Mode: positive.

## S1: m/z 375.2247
strong (>30%): 375.225 [C16H31N4O6+ precursor]
medium (5-30%): 129.102 [C6H13N2O+] 147.113 [C6H15N2O2+] 256.036 260.197 [C12H26N3O3+] 274.046 358.198 [C16H28N3O6+ (loss of NH3)]
weak (<5%): 58.979 61.040 115.024 130.086 [C6H12NO2+] 136.062 182.068 199.059 199.096 [C10H15O4+] 201.124 [C9H17N2O3+] 201.182 229.118 [C10H17N2O4+] 229.130 [C9H17N4O3+] 232.930 254.980 254.993 257.991 260.314 273.004 275.009 276.002 330.060 332.032 341.690 350.041 357.212 361.013
Ion formula probably C16H31N4O6+. Confidence 0.64. Energy setting: 20.
Chance of each structure for C16H30N4O6 [M+H]+: aspartylleucyllysine, CC(C)CC(NC(=O)C(N)CC(=O)O)C(=O)NC(CCCCN)C(=O)O 16%; valylglutamyllysine, CC(C)C(N)C(=O)NC(CCC(=O)O)C(=O)NC(CCCCN)C(=O)O 5%; aspartylisoleucyllysine, CCC(C)C(NC(=O)C(N)CC(=O)O)C(=O)NC(CCCCN)C(=O)O 4%; glutamylvalyllysine, CC(C)C(NC(=O)C(N)CCC(=O)O)C(=O)NC(CCCCN)C(=O)O 4%; none of these 71%

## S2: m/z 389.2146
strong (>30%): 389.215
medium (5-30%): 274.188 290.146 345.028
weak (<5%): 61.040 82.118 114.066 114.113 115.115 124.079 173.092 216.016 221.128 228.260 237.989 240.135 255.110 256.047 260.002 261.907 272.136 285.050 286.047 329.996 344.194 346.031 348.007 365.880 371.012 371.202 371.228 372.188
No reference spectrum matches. No confident formula. Losses from the precursor: NH3 to 372.188. By mass alone: 173.092 C7H13N2O3+, 114.066 C4H8N3O+. Energy setting: 20.

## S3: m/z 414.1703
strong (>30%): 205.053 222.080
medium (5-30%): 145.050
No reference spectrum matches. Candidate ion formulas, none certain: C18H28N3O6S+ (score 0.17, explains 87%). By mass alone: 145.050 C6H9O4+. Energy setting: 20.

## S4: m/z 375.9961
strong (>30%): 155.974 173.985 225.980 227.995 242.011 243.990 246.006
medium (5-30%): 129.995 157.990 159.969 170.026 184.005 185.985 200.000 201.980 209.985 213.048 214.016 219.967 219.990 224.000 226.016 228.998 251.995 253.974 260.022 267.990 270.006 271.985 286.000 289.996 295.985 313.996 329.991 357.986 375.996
Likely iron adduct ion: FeC8H17N2O9Cl+. Confidence 0.73. Energy setting: 25.

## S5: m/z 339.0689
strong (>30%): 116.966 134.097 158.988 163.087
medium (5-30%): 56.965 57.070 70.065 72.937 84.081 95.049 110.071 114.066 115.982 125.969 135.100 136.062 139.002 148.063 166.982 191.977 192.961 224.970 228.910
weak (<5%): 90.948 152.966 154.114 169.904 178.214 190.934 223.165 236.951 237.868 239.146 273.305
Reads as inorganic or metal-containing ion. This scan alone may not settle the call. Confidence 0.78. Energy setting: 60.

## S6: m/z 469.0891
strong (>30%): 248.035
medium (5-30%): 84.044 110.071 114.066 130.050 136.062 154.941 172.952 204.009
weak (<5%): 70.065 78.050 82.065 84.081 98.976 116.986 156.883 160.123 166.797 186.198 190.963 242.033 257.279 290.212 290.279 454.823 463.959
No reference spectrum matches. No confident formula. By mass alone: 136.062 C5H6N5+, 130.050 C5H8NO3+, 114.066 C4H8N3O+, 110.071 C5H8N3+, 84.044 C4H6NO+. Energy setting: 60.

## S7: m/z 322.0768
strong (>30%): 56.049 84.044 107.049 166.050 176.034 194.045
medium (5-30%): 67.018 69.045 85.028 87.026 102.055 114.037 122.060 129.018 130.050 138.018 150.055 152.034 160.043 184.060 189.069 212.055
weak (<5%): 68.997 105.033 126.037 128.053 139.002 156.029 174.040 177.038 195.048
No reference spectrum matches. Candidate ion formulas, none certain: C11H16NO10+ (score 0.70, explains 81%). If right, neutral C11H15NO10, [M+H]+. Assuming C11H16NO10+: fragment formulas: 212.055 C9H10NO5+, 194.045 C9H8NO4+, 184.060 C8H10NO4+, 176.034 C9H6NO3+, 174.040 C6H8NO5+, 166.050 C8H8NO3+, 152.034 C7H6NO3+, 150.055 C8H8NO2+, 138.018 C6H4NO3+, 130.050 C5H8NO3+, 129.018 C5H5O4+, 122.060 C7H8NO+, 107.049 C7H7O+, 105.033 C7H5O+, 102.055 C4H8NO2+, 85.028 C4H5O2+, 84.044 C4H6NO+, 67.018 C4H3O+, 56.049 C3H6N+. Energy setting: 50.

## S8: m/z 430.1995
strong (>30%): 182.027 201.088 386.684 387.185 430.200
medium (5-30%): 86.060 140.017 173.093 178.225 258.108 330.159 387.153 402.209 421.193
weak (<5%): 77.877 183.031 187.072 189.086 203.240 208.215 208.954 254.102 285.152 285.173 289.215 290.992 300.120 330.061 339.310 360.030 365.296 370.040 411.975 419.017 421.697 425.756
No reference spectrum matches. No confident formula. By mass alone: 173.093 C7H13N2O3+, 86.060 C4H8NO+. Energy setting: 20.

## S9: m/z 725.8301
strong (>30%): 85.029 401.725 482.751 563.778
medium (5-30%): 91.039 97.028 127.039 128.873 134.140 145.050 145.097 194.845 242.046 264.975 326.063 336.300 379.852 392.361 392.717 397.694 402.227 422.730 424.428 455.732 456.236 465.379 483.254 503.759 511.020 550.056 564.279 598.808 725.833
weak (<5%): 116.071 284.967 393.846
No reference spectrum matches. No confident formula. Losses from the precursor: C6H10O5 to 563.778, C12H20O10 to 401.725. By mass alone: 145.097 C6H13N2O2+, 145.050 C6H9O4+, 127.039 C6H7O3+, 97.028 C5H5O2+, 91.039 C3H7O3+, 85.029 C4H5O2+. Energy setting: 20.

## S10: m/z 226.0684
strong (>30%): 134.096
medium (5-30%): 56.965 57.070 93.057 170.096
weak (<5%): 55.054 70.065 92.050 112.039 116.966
The ion is C8H13NNaO5+. This scan alone may not settle the call. Much of the strong signal is not assigned to this ion. Energy setting: 50.

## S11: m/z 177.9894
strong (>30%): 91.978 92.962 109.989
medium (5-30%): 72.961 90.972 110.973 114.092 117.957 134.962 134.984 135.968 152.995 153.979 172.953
Reads as inorganic or metal-containing ion. Confidence 0.80. Energy setting: 20.

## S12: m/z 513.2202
strong (>30%): 257.113 [C11H17N2O5+]
medium (5-30%): 70.065 [C4H8N+] 117.877 125.071 [C6H9N2O+] 182.068 193.097 [C10H13N2O2+] 229.119 [C10H17N2O4+] 240.087 [C11H14NO5+]
weak (<5%): 59.089 135.006 143.040 146.985 183.039 185.012 249.979 302.877 334.190 352.013 412.114 442.212 506.065
The ion is C22H33N4O10+. This scan alone may not settle the call. Confidence 0.91. Energy setting: 40.

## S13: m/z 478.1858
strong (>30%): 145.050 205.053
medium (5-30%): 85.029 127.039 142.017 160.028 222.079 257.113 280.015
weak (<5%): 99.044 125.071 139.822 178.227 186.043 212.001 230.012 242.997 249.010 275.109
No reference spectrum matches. No confident formula. By mass alone: 145.050 C6H9O4+, 127.039 C6H7O3+, 85.029 C4H5O2+. Energy setting: 40.

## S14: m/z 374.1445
strong (>30%): 88.039 [C3H6NO2+] 144.066 [C6H10NO3+]
medium (5-30%): 68.049 [C4H6N+] 84.081 [C5H10N+] 98.060 [C5H8NO+] 121.028 [C7H5O2+] 122.060 [C7H8NO+] 124.039 [C6H6NO2+] 125.023 [C6H5O3+] 129.102 160.998 180.102 [C10H14NO2+] 196.072 198.076 [C9H12NO4+] 198.113 [C10H16NO3+] 209.092 224.066 228.101 [C14H14NO2+] 246.112 [C14H16NO3+] 256.096 [C15H14NO3+] 274.108 [C15H16NO4+] 328.139 [C15H22NO7+ (loss of CH2O2)]
weak (<5%): 81.070 [C6H9+] 108.044 [C6H6NO+] 116.071 [C5H10NO2+] 120.044 [C7H6NO+] 142.988 162.055 [C9H8NO2+] 166.982 [C3H3O8+] 180.085 191.071 232.009 [C7H6NO8+] 232.993 [C7H5O9+] 233.081 [C13H13O4+] 292.118 [C15H18NO5+ (loss of CH6O4)] 310.129 [C15H20NO6+ (loss of CH2O2 + H2O)]
Ion formula probably C16H24NO9+. Confidence 0.62. Energy setting: 40.

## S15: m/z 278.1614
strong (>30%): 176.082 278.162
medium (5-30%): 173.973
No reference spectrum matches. No confident formula. Energy setting: 20.

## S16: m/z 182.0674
strong (>30%): 182.068 [C6H8N5O2+ precursor]
weak (<5%): 95.061 [C5H7N2+ (loss of CHN3O2)] 119.973 164.071 167.044 [C5H5N5O2+•]
Ion formula probably C6H8N5O2+. Confidence 0.53. Energy setting: 15.

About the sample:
Source given for the study: Homo sapiens
Project: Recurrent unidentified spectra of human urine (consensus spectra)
